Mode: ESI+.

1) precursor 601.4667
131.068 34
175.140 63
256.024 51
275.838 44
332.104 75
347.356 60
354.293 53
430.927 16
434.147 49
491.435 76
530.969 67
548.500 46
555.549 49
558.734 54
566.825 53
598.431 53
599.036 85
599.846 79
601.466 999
Ion formula probably C32H66NaO8+. Another ion of the same compound would help confirm this. tR 504 s.

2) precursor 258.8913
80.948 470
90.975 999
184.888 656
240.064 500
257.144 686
Reads as salt cluster ion (CH5O4Cl2Na3K+). This scan alone may not settle the call. tR 583 s.

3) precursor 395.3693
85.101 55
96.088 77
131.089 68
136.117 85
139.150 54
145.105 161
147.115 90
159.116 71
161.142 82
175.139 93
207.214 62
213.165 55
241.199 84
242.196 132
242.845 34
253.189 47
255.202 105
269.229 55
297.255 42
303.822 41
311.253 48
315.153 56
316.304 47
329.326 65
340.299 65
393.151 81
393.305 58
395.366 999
Ion formula probably C29H47+. This scan alone may not settle the call. tR 506 s.

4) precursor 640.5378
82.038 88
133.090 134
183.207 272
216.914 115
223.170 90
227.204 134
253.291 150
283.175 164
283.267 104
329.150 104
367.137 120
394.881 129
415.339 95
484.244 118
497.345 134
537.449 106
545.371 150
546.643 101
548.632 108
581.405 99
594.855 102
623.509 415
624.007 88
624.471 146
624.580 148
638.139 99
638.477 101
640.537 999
Ion formula C34H74NO9+; adduct and structure open. This scan alone may not settle the call. tR 511 s.

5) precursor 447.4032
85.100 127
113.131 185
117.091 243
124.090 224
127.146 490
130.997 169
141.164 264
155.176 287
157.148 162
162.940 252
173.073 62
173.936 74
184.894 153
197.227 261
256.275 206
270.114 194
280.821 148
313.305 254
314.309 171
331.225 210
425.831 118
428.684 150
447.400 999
Ion formula probably C26H55O5+. Another ion of the same compound would help confirm this. tR 514 s.

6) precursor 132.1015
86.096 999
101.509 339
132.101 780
Likely formula C6H13NO2 ([M+H]+, ion C6H14NO2+). This scan alone may not settle the call. tR 594 s.
Assigned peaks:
132.101 = C6H14NO2+ (precursor)
86.096 = C5H12N+ loss of CH2O2
Structure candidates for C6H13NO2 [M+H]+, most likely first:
Isoleucine, CCC(C)C(N)C(=O)O: 27%
Leucine, CC(C)CC(N)C(=O)O: 5%
none of these: 68%

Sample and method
Organism: Homo sapiens
Mass spectrometer: maXis
Method: C18 reverse phase, ESI positive, maXis
Extract: ethanol-water 1:1
Material: facial skin swab
Clinical group: healthy
Data set: Shiseido skin samples
